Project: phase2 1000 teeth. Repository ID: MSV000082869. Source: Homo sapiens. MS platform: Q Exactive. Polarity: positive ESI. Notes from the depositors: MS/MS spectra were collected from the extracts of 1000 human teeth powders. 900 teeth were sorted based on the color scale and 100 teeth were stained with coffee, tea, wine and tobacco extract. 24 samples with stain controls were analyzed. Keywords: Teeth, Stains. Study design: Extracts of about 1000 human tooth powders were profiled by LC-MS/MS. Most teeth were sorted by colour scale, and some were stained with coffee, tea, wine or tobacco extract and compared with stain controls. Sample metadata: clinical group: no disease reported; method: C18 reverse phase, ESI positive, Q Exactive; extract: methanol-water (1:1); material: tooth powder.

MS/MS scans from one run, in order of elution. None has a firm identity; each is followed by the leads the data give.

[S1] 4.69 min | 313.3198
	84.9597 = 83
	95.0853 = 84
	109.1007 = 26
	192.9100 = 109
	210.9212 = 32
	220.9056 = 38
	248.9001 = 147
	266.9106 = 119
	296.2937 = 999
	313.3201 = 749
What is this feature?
Ion formula C19H41N2O+; adduct and structure open. A better scan would help confirm this. (p = 0.94).
Annotated peaks: 95.0853 C7H11+; 296.2937 C19H38NO+ (NH3 lost); 313.3201 C19H41N2O+ (precursor)

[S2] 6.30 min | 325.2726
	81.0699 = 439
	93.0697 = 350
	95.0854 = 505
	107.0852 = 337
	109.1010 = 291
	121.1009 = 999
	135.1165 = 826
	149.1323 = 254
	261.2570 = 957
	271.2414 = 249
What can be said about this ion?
Ion C20H37O3+, likely [M+H-H2O]+ of C20H38O4; structure open. Likely class: Glycerolipids. (p = 0.81).
Annotated peaks: 81.0699 C6H9+; 93.0697 C7H9+; 95.0854 C7H11+; 107.0852 C8H11+; 109.1010 C8H13+; 121.1009 C9H13+; 135.1165 C10H15+ (C10H22O3 lost); 149.1323 C11H17+ (C9H20O3 lost); 261.2570 C19H33+ (CH2O2 + H2O lost); 271.2414 C20H31+ (3 H2O lost)

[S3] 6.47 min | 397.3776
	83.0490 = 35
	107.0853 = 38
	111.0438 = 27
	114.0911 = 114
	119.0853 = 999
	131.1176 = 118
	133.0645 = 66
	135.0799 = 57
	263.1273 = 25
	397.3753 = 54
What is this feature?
Fragments with one fitting formula: 131.1176 C6H15N2O+, 119.0853 C9H11+, 114.0911 C6H12NO+. Tentative formulas, best first: C24H49N2O2+ (score 0.45, explains 84%).

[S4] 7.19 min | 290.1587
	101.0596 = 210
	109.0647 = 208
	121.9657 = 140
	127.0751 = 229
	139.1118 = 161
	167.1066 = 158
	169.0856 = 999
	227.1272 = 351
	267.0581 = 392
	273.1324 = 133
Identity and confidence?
Ion C13H24NO6+, likely [M+NH4]+ of C13H20O6; structure open. (p = 0.90).
Annotated peaks: 101.0596 C5H9O2+ (C8H15NO4 lost); 109.0647 C7H9O+ (C6H15NO5 lost); 127.0751 C7H11O2+ (C6H13NO4 lost); 139.1118 C9H15O+ (C4H9NO5 lost); 167.1066 C10H15O2+ (C3H9NO4 lost); 169.0856 C9H13O3+ (C4H11NO3 lost); 227.1272 C12H19O4+ (CH5NO2 lost); 273.1324 C13H21O6+ (NH3 lost)
Ranked candidates for C13H20O6 [M+NH4]+: 6,8-dioxotridecanedioic acid, O=C(O)CCCCC(=O)CC(=O)CCCCC(=O)O: 5%; CCC1CC(=O)OC(C)CC(=O)OC(C)CC(=O)O1: 3%; CC(C)(CC(=O)CC(=O)CC(C)(C)C(=O)O)C(=O)O (in silico): 3%; not listed: 89%
